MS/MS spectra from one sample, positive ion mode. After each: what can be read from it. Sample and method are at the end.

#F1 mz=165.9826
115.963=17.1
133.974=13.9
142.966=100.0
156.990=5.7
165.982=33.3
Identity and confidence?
Reads as inorganic or metal-containing ion. Estimated probability 0.80. It comes off at 14.0 min.

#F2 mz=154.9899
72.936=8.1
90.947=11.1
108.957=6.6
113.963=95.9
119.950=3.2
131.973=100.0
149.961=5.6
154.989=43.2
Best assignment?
Reads as inorganic or metal-containing ion. Estimated probability 0.80. It comes off at 14.0 min.

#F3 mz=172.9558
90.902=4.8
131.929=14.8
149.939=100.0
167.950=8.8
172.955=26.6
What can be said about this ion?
Reads as inorganic or metal-containing ion. Estimated probability 0.80. It comes off at 14.1 min.

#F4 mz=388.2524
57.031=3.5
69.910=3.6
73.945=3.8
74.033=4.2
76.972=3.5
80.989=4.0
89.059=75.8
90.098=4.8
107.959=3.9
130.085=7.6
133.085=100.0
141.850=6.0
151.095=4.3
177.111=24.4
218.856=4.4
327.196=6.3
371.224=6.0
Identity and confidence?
[M+NH4]+ of C16H34O9, probably Octaethylene glycol, OCCOCCOCCOCCOCCOCCOCCOCCO. Estimated probability 0.88. It comes off at 14.5 min.
Chance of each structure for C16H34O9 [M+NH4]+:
Octaethylene glycol, OCCOCCOCCOCCOCCOCCOCCOCCO: 0.88
other: 0.12
Peaks:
89.059 C4H9O2+ from *CCOCCO
151.095 C6H15O4+ from *OCCOCCOCCO
177.111 C8H17O4+ from *CCOCCOCCOCCO
371.224 C16H35O9+ (loss of NH3)

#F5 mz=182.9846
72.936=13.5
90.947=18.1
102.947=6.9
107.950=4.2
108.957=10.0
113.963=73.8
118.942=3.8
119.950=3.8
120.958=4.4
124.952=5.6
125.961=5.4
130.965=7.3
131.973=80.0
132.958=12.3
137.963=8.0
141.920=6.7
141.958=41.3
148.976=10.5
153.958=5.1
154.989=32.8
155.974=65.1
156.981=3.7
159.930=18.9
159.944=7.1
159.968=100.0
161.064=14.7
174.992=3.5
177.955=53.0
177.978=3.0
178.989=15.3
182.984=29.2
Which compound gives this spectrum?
Reads as inorganic or metal-containing ion. Estimated probability 0.80. It comes off at 14.0 min.

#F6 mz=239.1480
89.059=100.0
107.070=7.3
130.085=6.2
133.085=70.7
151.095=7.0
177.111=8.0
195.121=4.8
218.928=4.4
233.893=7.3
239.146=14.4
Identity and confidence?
Likely pentaethylene glycol, OCCOCCOCCOCCOCCO or a close isomer (C10H22O6, [M+H]+). Estimated probability 0.81. It comes off at 14.3 min.
Chance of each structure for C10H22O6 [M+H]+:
pentaethylene glycol, OCCOCCOCCOCCOCCO: 0.44
other: 0.56
Peaks:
89.059 C4H9O2+ (loss of C6H14O4)
107.070 C4H11O3+ (loss of C6H12O3)
151.095 C6H15O4+ (loss of C4H8O2)
177.111 C8H17O4+ (loss of C2H6O2)
195.121 C8H19O5+ (loss of C2H4O)
239.146 C10H23O6+ precursor

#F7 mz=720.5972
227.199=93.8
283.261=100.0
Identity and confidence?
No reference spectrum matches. Candidate ion formulas, none certain: C40H82NO9+ (score 0.18, explains 53%). It comes off at 13.9 min.

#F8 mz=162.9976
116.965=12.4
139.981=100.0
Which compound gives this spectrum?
Reads as inorganic or metal-containing ion. Estimated probability 0.80. It comes off at 14.2 min.

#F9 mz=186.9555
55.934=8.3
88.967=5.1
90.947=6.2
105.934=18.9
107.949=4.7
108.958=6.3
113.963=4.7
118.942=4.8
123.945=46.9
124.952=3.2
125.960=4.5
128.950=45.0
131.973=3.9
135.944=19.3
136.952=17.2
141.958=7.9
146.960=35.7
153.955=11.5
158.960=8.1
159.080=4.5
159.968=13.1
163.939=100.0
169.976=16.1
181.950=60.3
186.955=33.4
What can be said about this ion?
Reads as inorganic or metal-containing ion. Estimated probability 0.80. It comes off at 14.2 min.

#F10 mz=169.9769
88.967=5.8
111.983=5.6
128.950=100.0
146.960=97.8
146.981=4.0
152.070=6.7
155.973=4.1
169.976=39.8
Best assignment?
Reads as inorganic or metal-containing ion. Estimated probability 0.80. It comes off at 14.0 min.

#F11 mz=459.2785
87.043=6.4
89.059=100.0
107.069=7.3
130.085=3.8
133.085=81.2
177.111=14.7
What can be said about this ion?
Likely decaethylene glycol, OCCOCCOCCOCCOCCOCCOCCOCCOCCOCCO or a close isomer (C20H42O11, [M+H]+). Estimated probability 0.87. It comes off at 14.5 min.
Chance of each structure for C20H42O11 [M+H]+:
decaethylene glycol, OCCOCCOCCOCCOCCOCCOCCOCCOCCOCCO: 0.45
other: 0.55
Peaks:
87.043 C4H7O2+
89.059 C4H9O2+
107.069 C4H11O3+
177.111 C8H17O4+

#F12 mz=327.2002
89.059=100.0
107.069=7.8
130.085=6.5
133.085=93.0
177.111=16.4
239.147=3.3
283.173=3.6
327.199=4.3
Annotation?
Likely heptaethylene glycol, OCCOCCOCCOCCOCCOCCOCCO or a close isomer (C14H30O8, [M+H]+). Estimated probability 0.80. It comes off at 14.1 min.
Chance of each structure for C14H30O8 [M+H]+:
heptaethylene glycol, OCCOCCOCCOCCOCCOCCOCCO: 0.44
other: 0.56
Peaks:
89.059 C4H9O2+
107.069 C4H11O3+
177.111 C8H17O4+ (loss of C6H14O4)
327.199 C14H31O8+ precursor

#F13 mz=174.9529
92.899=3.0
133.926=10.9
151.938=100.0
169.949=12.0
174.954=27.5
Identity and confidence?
Reads as inorganic or metal-containing ion. Estimated probability 0.80. It comes off at 14.0 min.

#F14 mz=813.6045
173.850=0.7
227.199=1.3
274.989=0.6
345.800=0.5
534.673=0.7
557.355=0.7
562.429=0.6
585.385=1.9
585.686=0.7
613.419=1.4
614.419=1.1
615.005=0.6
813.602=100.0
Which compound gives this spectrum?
Tentative composition C44H86NaO11+. This ion alone may not settle the call. It comes off at 13.8 min.

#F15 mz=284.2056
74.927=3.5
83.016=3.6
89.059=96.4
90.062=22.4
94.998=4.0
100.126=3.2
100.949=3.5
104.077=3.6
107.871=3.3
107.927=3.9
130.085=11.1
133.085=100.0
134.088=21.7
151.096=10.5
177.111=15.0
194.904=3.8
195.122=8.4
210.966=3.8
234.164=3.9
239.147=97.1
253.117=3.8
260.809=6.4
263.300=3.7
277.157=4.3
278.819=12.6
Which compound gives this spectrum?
C12H30NO6+; most likely C12H26O6 as [M+NH4]+. No structure assigned. This scan alone may not settle the call. Estimated probability 0.87. It comes off at 14.4 min.
Chance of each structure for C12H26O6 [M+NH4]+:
3,6,9,12,15-Pentaoxaheptadecan-1-ol, CCOCCOCCOCCOCCOCCO: 0.44
other: 0.56
Peaks:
89.059 C4H9O2+ (loss of C8H21NO4)
151.096 C6H15O4+ (loss of C6H15NO2)
239.147 C10H23O6+ (loss of C2H7N)

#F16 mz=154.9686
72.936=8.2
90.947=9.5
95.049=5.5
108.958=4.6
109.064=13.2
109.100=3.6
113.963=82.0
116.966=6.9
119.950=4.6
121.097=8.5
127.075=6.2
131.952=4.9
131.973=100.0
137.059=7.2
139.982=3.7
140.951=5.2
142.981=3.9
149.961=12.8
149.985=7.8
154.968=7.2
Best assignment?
Reads as inorganic or metal-containing ion. Estimated probability 0.80. It comes off at 14.5 min.

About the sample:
Source given for the study: environmental samples
Mass spectrometer: LTQ Orbitrap Elite
Study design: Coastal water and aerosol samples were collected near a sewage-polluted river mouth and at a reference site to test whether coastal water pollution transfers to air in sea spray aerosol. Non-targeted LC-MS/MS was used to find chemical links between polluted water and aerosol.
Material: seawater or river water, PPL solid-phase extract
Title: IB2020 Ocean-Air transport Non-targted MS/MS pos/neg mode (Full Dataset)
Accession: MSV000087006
